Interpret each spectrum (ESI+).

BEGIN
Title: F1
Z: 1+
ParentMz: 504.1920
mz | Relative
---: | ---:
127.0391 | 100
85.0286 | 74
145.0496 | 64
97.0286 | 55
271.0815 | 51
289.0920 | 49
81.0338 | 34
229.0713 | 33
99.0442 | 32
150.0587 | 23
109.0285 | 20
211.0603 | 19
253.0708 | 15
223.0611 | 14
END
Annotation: C18H34NO15+; most likely C18H30O15 as [M+NH4]+. No structure assigned. Likely class: Organooxygen compounds. Elutes at 0.6 min.
Peaks:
- 271.0815 = C12H15O7+
- 253.0708 = C12H13O6+
- 229.0713 = C10H13O6+
- 223.0611 = C11H11O5+
- 211.0603 = C10H11O5+
- 145.0496 = C6H9O4+
- 127.0391 = C6H7O3+
- 109.0285 = C6H5O2+
- 99.0442 = C5H7O2+
- 97.0286 = C5H5O2+
- 85.0286 = C4H5O2+
- 81.0338 = C5H5O+

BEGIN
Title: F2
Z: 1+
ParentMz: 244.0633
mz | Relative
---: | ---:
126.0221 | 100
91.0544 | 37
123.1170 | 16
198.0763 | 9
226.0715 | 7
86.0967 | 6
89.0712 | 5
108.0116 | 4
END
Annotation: Tentatively phenylacetyltaurine, O=C(Cc1ccccc1)NCCS(=O)(=O)O (C10H13NO4S, [M+H]+). Elutes at 2.0 min.
Peaks:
- 198.0763 = C9H12NO4+ (CH2S lost)
- 126.0221 = C2H8NO3S+
- 108.0116 = C2H6NO2S+
- 91.0544 = C7H7+
Structure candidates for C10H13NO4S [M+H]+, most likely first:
- phenylacetyltaurine, O=C(Cc1ccccc1)NCCS(=O)(=O)O 0.64
- none of these 0.36

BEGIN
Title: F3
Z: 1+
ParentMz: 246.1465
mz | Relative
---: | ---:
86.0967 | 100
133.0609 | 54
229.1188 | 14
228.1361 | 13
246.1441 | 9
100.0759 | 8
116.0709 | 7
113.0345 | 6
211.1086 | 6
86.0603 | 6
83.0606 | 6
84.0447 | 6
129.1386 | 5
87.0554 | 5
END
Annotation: C10H20N3O4+; most likely C10H19N3O4 as [M+H]+. No structure assigned. Likely class: Carboxylic acids and derivatives. Elutes at 0.6 min.
Peaks:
- 246.1441 = C10H20N3O4+ precursor
- 229.1188 = C10H17N2O4+ (NH3 lost)
- 211.1086 = C10H15N2O3+ (H2O + NH3 lost)
- 133.0609 = C4H9N2O3+
- 129.1386 = C7H17N2+
- 116.0709 = C5H10NO2+
- 113.0345 = C4H5N2O2+
- 100.0759 = C5H10NO+
- 87.0554 = C3H7N2O+
- 86.0967 = C5H12N+
- 86.0603 = C4H8NO+
- 84.0447 = C4H6NO+
- 83.0606 = C4H7N2+

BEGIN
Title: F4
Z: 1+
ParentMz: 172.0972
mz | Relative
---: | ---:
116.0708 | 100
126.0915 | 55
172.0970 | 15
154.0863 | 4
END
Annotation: Likely 1-propanoylproline, CCC(=O)N1CCCC1C(=O)O (C8H13NO3, [M+H]+). Likely class: Carboxylic acids and derivatives. Elutes at 2.0 min.
Peaks:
- 172.0970 = C8H14NO3+ precursor
- 154.0863 = C8H12NO2+ (H2O lost)
- 126.0915 = C7H12NO+ (CH2O2 lost)
- 116.0708 = C5H10NO2+ (C3H4O lost)
Structure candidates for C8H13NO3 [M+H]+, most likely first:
- 1-propanoylproline, CCC(=O)N1CCCC1C(=O)O 0.75
- none of these 0.25

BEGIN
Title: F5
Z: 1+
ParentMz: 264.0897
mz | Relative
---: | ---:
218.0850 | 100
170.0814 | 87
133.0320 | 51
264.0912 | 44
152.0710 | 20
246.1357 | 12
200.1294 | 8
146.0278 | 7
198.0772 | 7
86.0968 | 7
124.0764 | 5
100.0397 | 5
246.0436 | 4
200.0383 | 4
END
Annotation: Best ion formula, uncertain: C10H18NO5S+. Likely class: Carboxylic acids and derivatives. Elutes at 0.7 min.
Peaks:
- 264.0912 = C10H18NO5S+ precursor
- 218.0850 = C9H16NO3S+ (CH2O2 lost)
- 200.0383 = C8H10NO3S+ (C2H8O2 lost)
- 198.0772 = C9H12NO4+ (CH6OS lost)
- 170.0814 = C8H12NO3+ (C2H6O2S lost)
- 152.0710 = C8H10NO2+
- 146.0278 = C5H8NO2S+
- 133.0320 = C5H9O2S+
- 124.0764 = C7H10NO+
- 100.0397 = C4H6NO2+
- 86.0968 = C5H12N+

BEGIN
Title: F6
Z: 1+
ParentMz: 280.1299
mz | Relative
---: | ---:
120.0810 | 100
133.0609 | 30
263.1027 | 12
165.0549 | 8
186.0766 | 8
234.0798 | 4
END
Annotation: [M+H]+ of C13H17N3O4; a weak lead is Phe-Asn, NC(=O)CC(NC(=O)C(N)Cc1ccccc1)C(=O)O or something close to it. Likely class: Carboxylic acids and derivatives. Elutes at 0.7 min.
Peaks:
- 263.1027 = C13H15N2O4+ (NH3 lost)
- 186.0766 = C8H12NO4+ (C5H6N2 lost)
- 165.0549 = C9H9O3+
- 133.0609 = C4H9N2O3+
- 120.0810 = C8H10N+
Structure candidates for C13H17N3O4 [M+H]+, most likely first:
- Phe-Asn, NC(=O)CC(NC(=O)C(N)Cc1ccccc1)C(=O)O 0.69
- none of these 0.31

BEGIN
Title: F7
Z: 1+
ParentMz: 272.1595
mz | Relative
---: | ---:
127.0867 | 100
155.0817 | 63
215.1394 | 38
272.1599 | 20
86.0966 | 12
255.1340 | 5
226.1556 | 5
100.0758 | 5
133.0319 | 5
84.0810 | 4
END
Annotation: [M+H]+ of C12H21N3O4; a weak lead is Gly-Pro-Val, CC(C)C(NC(=O)C1CCCN1C(=O)CN)C(=O)O or something close to it. Likely class: Polypeptides. Elutes at 2.0 min.
Peaks:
- 272.1599 = C12H22N3O4+ precursor
- 255.1340 = C12H19N2O4+ (NH3 lost)
- 226.1556 = C11H20N3O2+ (CH2O2 lost)
- 215.1394 = C10H19N2O3+ (C2H3NO lost)
- 155.0817 = C7H11N2O2+
- 127.0867 = C6H11N2O+
- 100.0758 = C5H10NO+
- 86.0966 = C5H12N+
- 84.0810 = C5H10N+
Structure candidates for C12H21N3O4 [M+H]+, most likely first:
- Gly-Pro-Val, CC(C)C(NC(=O)C1CCCN1C(=O)CN)C(=O)O 0.42
- none of these 0.58

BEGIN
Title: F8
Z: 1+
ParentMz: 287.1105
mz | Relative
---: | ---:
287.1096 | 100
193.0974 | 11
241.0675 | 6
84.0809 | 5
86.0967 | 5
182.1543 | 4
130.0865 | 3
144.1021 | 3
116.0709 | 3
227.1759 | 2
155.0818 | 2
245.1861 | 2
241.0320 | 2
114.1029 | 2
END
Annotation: Precursor loses C2H6O to 241.0675. Small ions: 155.0818 C7H11N2O2+, 144.1021 C7H14NO2+, 130.0865 C6H12NO2+, 116.0709 C5H10NO2+, 114.1029 C5H12N3+, 86.0967 C5H12N+, 84.0809 C5H10N+. Often a marker: 86.0967 (leucine or isoleucine immonium), 84.0809 (lysine or pipecolate immonium); isomers are possible. Formula: undetermined. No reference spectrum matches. Elutes at 2.0 min.

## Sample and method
Sample origin: Mus musculus
Acquired on: Q Exactive
Material: feces
Dataset: IHCair BSH mouse fecal QE
